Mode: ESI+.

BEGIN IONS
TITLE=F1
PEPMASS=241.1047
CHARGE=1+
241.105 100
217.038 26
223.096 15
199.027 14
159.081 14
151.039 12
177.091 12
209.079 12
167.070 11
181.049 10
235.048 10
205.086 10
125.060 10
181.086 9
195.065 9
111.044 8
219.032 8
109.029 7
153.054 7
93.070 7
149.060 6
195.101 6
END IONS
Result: Mass differences fit CH4O to 209.079. Observed at 1.8 min.

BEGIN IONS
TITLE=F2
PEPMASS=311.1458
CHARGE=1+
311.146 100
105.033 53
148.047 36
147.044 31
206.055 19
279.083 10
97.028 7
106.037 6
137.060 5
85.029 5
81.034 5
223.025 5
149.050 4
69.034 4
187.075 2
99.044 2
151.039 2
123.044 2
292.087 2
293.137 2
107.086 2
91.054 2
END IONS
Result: Low-mass fragments fit 85.029 C4H5O2+, 69.034 C4H5O+. Observed at 1.8 min.

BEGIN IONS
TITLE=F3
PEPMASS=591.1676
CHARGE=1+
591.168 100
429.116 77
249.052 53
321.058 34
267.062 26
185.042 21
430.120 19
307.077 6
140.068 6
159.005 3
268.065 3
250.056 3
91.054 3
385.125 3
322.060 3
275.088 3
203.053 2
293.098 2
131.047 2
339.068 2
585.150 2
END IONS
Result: [M+Na]+ of C26H32O14; a weak lead is O=C(OCc1ccccc1)c1c(OC2OC(CO)C(O)C(O)C2O)cccc1OC1OC(CO)C(O)C(O)C1O or something close to it. Observed at 1.8 min.
Candidates for C26H32O14 [M+Na]+, with the chance of each: O=C(OCc1ccccc1)c1c(OC2OC(CO)C(O)C(O)C2O)cccc1OC1OC(CO)C(O)C(O)C1O: 0.23 | O=C(OCc1ccccc1)c1cccc(OC2OC(CO)C(O)C(O)C2O)c1OC1OC(CO)C(O)C(O)C1O: 0.11 | other: 0.66
Peaks: 185.042: C6H10NaO5+ | 249.052: C14H10NaO3+ | 267.062: C14H12NaO4+ | 307.077: C13H16NaO7+ | 321.058: C13H14NaO8+ | 429.116: C20H22NaO9+ | 591.168: C26H32NaO14+ precursor

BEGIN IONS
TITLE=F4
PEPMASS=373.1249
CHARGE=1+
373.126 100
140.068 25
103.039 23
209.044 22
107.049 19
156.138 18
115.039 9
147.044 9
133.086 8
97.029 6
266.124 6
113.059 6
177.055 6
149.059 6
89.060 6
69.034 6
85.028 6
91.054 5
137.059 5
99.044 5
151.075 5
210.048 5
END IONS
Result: Low-mass fragments fit 115.039 C5H7O3+, 103.039 C4H7O3+, 91.054 C7H7+, 89.060 C4H9O2+, 85.028 C4H5O2+. Observed at 1.8 min.

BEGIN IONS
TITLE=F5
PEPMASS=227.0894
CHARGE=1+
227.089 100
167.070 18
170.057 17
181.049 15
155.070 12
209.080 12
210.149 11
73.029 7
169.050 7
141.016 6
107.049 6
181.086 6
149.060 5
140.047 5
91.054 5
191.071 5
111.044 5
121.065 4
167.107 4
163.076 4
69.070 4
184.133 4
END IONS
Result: Candidate ion formulas, none certain: C11H15O5+ 0.83. If right, neutral C11H14O5, [M+H]+. Assuming C11H15O5+: fragment formulas: 209.080 C11H13O4+, 191.071 C11H11O3+, 181.086 C10H13O3+, 181.049 C9H9O4+, 169.050 C8H9O4+, 167.070 C9H11O3+, 163.076 C10H11O2+, 155.070 C8H11O3+, 149.060 C9H9O2+, 121.065 C8H9O+, 111.044 C6H7O2+, 107.049 C7H7O+, 91.054 C7H7+, 73.029 C3H5O2+, 69.070 C5H9+. Mass differences fit H2O to 209.080. Observed at 1.8 min.

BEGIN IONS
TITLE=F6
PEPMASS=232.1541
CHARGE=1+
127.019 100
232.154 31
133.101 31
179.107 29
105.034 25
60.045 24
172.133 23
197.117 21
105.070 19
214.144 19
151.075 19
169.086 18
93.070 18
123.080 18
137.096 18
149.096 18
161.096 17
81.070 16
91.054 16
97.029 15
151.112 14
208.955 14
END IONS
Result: The ion is C11H22NO4+. Observed at 1.8 min.
Peaks: 60.045: C2H6NO+ | 81.070: C6H9+ | 91.054: C7H7+ | 93.070: C7H9+ | 97.029: C5H5O2+ | 105.034: C7H5O+ | 105.070: C8H9+ | 123.080: C8H11O+ | 133.101: C10H13+ (loss of CH9NO4) | 137.096: C9H13O+ (loss of C2H9NO3) | 149.096: C10H13O+ (loss of CH9NO3) | 151.075: C9H11O2+ (loss of C2H11NO2) | 151.112: C10H15O+ (loss of CH7NO3) | 161.096: C11H13O+ (loss of H9NO3) | 169.086: C9H13O3+ (loss of C2H9NO) | 172.133: C9H18NO2+ (loss of C2H4O2) | 179.107: C11H15O2+ (loss of 2 H2O + NH3) | 197.117: C11H17O3+ (loss of H2O + NH3) | 214.144: C11H20NO3+ (loss of H2O) | 232.154: C11H22NO4+ precursor

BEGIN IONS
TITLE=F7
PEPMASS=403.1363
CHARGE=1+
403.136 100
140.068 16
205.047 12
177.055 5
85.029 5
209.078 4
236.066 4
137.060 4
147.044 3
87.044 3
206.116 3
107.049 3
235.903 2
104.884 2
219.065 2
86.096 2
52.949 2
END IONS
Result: Low-mass fragments fit 87.044 C4H7O2+, 86.096 C5H12N+, 85.029 C4H5O2+. Observed at 1.8 min.

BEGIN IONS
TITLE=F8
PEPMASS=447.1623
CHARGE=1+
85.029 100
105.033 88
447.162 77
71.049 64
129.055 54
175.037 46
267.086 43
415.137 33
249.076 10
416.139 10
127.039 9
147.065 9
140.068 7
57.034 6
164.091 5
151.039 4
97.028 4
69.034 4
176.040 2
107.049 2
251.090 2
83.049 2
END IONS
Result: Ion formula probably C21H28NaO9+. Observed at 1.8 min.
Peaks: 57.034: C3H5O+ | 69.034: C4H5O+ | 71.049: C4H7O+ | 85.029: C4H5O2+ | 97.028: C5H5O2+ | 105.033: C7H5O+ | 127.039: C6H7O3+ | 129.055: C6H9O3+ | 147.065: C6H11O4+ | 151.039: C8H7O3+ | 175.037: C8H8NaO3+ | 249.076: C13H13O5+ | 267.086: C13H15O6+ | 415.137: C20H24NaO8+ (loss of CH4O) | 447.162: C21H28NaO9+ precursor

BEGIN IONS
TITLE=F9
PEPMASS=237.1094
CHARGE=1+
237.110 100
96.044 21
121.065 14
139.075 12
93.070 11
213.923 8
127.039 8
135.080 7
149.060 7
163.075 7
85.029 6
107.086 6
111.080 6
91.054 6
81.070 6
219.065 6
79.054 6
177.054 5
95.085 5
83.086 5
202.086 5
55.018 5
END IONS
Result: Ion formula probably C11H18NaO4+. Another ion of the same compound would help confirm this. Observed at 1.8 min.
Peaks: 55.018: C3H3O+ | 79.054: C6H7+ | 81.070: C6H9+ | 83.086: C6H11+ | 85.029: C4H5O2+ | 91.054: C7H7+ | 93.070: C7H9+ | 95.085: C7H11+ | 107.086: C8H11+ | 111.080: C7H11O+ | 121.065: C8H9O+ | 127.039: C6H7O3+ | 135.080: C9H11O+ | 139.075: C8H11O2+ (loss of C3H7NaO2) | 149.060: C9H9O2+ (loss of C2H9NaO2) | 163.075: C10H11O2+ (loss of CH7NaO2) | 237.110: C11H18NaO4+ precursor

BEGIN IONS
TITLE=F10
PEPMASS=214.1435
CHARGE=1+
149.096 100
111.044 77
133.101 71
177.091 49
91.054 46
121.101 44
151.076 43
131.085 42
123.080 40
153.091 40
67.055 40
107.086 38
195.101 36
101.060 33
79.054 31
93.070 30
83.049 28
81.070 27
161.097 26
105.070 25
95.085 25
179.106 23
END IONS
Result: Ion formula probably C11H20NO3+. Observed at 1.8 min.
Peaks: 67.055: C5H7+ | 79.054: C6H7+ | 81.070: C6H9+ | 83.049: C5H7O+ | 91.054: C7H7+ | 93.070: C7H9+ | 95.085: C7H11+ | 101.060: C5H9O2+ | 105.070: C8H9+ | 107.086: C8H11+ | 111.044: C6H7O2+ | 121.101: C9H13+ (loss of C2H7NO3) | 123.080: C8H11O+ (loss of C3H9NO2) | 131.085: C10H11+ (loss of CH9NO3) | 133.101: C10H13+ (loss of CH7NO3) | 149.096: C10H13O+ (loss of CH7NO2) | 151.076: C9H11O2+ (loss of C2H9NO) | 153.091: C9H13O2+ (loss of C2H7NO) | 161.097: C11H13O+ (loss of 2 H2O + NH3) | 179.106: C11H15O2+ (loss of H2O + NH3)

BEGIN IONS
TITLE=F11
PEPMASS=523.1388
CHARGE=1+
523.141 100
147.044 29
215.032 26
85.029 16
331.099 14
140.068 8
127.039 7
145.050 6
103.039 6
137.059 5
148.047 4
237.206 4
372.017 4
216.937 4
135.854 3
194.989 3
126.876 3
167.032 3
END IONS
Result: Low-mass fragments fit 103.039 C4H7O3+, 85.029 C4H5O2+. Observed at 1.8 min.

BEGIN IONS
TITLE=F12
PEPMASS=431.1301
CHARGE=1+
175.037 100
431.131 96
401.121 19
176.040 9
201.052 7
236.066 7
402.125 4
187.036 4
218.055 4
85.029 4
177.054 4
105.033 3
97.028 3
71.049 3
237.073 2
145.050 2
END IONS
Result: Ion C20H24NaO9+, likely [M+Na]+ of C20H24O9; structure open. Observed at 1.9 min.
Candidates for C20H24O9 [M+Na]+, with the chance of each: COc1cc(C(=O)C(CO)Oc2ccc(C(O)C(O)CO)cc2OC)ccc1O (in silico): 0.15 | other: 0.85
Peaks: 175.037: C8H8NaO3+ | 187.036: C9H8NaO3+ | 201.052: C10H10NaO3+ | 401.121: C19H22NaO8+ (loss of CH2O) | 431.131: C20H24NaO9+ precursor

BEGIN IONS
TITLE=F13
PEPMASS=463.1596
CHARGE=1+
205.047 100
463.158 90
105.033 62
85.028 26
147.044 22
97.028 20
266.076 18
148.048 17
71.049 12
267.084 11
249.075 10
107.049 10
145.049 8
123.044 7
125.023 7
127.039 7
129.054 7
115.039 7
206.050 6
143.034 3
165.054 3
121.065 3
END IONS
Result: Ion formula probably C23H27O10+. Observed at 1.9 min.
Peaks: 71.049: C4H7O+ | 85.028: C4H5O2+ | 97.028: C5H5O2+ | 105.033: C7H5O+ | 107.049: C7H7O+ | 115.039: C5H7O3+ | 123.044: C7H7O2+ | 125.023: C6H5O3+ | 127.039: C6H7O3+ | 129.054: C6H9O3+ | 145.049: C6H9O4+ | 147.044: C9H7O2+ | 249.075: C13H13O5+ | 463.158: C23H27O10+ precursor

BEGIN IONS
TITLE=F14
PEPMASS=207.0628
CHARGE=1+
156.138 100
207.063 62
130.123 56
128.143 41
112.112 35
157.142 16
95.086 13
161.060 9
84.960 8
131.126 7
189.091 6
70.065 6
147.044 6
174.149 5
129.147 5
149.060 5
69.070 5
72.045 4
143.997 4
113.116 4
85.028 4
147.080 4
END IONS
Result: The ion is C9H12NaO4+. This scan alone may not settle the call. Some main peaks are unassigned, so the spectrum may be mixed. Observed at 1.9 min.

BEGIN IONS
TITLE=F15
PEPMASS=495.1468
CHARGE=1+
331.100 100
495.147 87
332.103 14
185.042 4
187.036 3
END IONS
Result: [M+Na]+ of C21H28O12; a weak lead is CC1OC(OCC2OC(OC(=O)C=Cc3ccc(O)cc3)C(O)C(O)C2O)C(O)C(O)C1O or something close to it. Observed at 1.9 min.
Candidates for C21H28O12 [M+Na]+, with the chance of each: CC1OC(OCC2OC(OC(=O)C=Cc3ccc(O)cc3)C(O)C(O)C2O)C(O)C(O)C1O: 0.31 | other: 0.69
Peaks: 185.042: C6H10NaO5+ | 331.100: C12H20NaO9+ | 495.147: C21H28NaO12+ precursor

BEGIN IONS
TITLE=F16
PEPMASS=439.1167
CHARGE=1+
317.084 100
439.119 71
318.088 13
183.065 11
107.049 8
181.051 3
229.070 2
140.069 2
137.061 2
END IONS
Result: [M+Na]+ of C18H24O11; a weak lead is O=C(OC1OC(COC2OCC(O)C(O)C2O)C(O)C(O)C1O)c1ccccc1 or something close to it. Observed at 1.9 min.
Candidates for C18H24O11 [M+Na]+, with the chance of each: O=C(OC1OC(COC2OCC(O)C(O)C2O)C(O)C(O)C1O)c1ccccc1: 0.31 | Paeonicluside, O=Cc1ccccc1OC1OC(COC2OCC(O)C(O)C2O)C(O)C(O)C1O: 0.05 | O=C(OC1OC(COC2OCC(O)(CO)C2O)C(O)C(O)C1O)c1ccccc1 (in silico): 0.04 | other: 0.60
Peaks: 107.049: C7H7O+ | 183.065: C9H11O4+ | 317.084: C11H18NaO9+ | 439.119: C18H24NaO11+ precursor

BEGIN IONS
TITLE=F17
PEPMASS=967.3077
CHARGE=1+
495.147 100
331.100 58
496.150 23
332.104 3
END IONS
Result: Ion formula probably C35H60NaO29+. Another ion of the same compound would help confirm this. Observed at 1.9 min.
Peaks: 331.100: C12H20NaO9+

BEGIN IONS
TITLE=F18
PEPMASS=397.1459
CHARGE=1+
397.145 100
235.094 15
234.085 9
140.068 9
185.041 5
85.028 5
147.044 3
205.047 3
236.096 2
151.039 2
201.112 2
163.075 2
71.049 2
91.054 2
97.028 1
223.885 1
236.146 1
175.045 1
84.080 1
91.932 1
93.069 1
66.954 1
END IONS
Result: Ion formula probably C17H26NaO9+. Observed at 1.9 min.
Candidates for C17H26O9 [M+Na]+, with the chance of each: Dihydrosyringin, COc1cc(CCCO)cc(OC)c1OC1OC(CO)C(O)C(O)C1O: 0.10 | other: 0.90
Peaks: 71.049: C4H7O+ | 85.028: C4H5O2+ | 91.054: C7H7+ | 93.069: C7H9+ | 97.028: C5H5O2+ | 147.044: C9H7O2+ | 151.039: C8H7O3+ | 163.075: C10H11O2+ | 185.041: C6H10NaO5+ | 201.112: C10H17O4+ | 205.047: C9H10NaO4+ | 234.085: C11H15NaO4+• | 235.094: C11H16NaO4+ | 397.145: C17H26NaO9+ precursor

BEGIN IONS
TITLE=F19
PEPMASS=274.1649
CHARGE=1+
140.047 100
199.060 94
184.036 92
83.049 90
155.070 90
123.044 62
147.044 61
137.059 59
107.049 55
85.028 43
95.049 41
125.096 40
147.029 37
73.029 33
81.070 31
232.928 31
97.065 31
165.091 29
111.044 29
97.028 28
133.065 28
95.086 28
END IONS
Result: Ion formula probably C13H24NO5+. Observed at 1.9 min.
Peaks: 73.029: C3H5O2+ | 81.070: C6H9+ | 83.049: C5H7O+ | 85.028: C4H5O2+ | 95.049: C6H7O+ | 95.086: C7H11+ | 97.028: C5H5O2+ | 97.065: C6H9O+ | 107.049: C7H7O+ | 111.044: C6H7O2+ | 123.044: C7H7O2+ | 125.096: C8H13O+ | 133.065: C9H9O+ | 137.059: C8H9O2+ | 140.047: C7H8O3+• | 147.029: C5H7O5+ | 147.044: C9H7O2+ | 155.070: C8H11O3+ | 165.091: C10H13O2+

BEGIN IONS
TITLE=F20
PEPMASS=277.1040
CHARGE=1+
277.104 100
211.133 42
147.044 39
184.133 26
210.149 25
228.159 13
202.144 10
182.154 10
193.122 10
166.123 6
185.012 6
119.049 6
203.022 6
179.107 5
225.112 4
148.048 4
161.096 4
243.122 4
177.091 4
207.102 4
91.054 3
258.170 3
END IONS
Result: Ion formula probably C13H18NaO5+. The call may need more than this one scan. Observed at 1.9 min.

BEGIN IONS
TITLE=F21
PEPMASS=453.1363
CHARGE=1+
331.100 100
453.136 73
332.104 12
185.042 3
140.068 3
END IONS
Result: Ion formula probably C19H26NaO11+. Observed at 1.9 min.
Peaks: 331.100: C12H20NaO9+ | 453.136: C19H26NaO11+ precursor

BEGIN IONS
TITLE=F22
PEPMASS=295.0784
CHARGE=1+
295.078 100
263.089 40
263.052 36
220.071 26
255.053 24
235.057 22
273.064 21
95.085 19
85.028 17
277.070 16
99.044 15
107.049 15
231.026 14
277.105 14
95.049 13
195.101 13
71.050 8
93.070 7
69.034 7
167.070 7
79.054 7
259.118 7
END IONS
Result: Ion C12H16NaO7+, likely [M+Na]+ of C12H16O7; structure open. Observed at 1.9 min.
Peaks: 69.034: C4H5O+ | 71.050: C4H7O+ | 79.054: C6H7+ | 85.028: C4H5O2+ | 93.070: C7H9+ | 95.049: C6H7O+ | 95.085: C7H11+ | 99.044: C5H7O2+ | 107.049: C7H7O+ | 167.070: C9H11O3+ | 220.071: C10H13NaO4+• | 235.057: C10H12NaO5+ (loss of C2H4O2) | 263.052: C11H12NaO6+ (loss of CH4O) | 295.078: C12H16NaO7+ precursor

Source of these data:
Species: Mus musculus
Mass spectrometer: Q Exactive
Study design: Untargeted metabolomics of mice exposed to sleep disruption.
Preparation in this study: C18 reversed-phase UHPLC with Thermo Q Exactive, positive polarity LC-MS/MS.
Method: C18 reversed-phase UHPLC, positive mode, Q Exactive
Strain: C57BL/6N
Treatment: sleep disruption (group not specified)
Data set: ONR MouseStudy
MassIVE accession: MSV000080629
